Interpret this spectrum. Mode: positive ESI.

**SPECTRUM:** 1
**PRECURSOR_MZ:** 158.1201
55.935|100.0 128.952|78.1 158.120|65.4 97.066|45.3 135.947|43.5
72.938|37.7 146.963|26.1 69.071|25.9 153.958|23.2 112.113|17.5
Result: Neutral losses: CH2O2 to 112.113. Fragments with one fitting formula: 112.113 C7H14N+, 97.066 C6H9O+, 69.071 C5H9+. Formula: undetermined. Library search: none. Observed at 3.9 min.

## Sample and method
Species: Mus musculus
MS platform: Q Exactive
Dataset: Undernourished Mouse Metabolomics Protein Restriction
MassIVE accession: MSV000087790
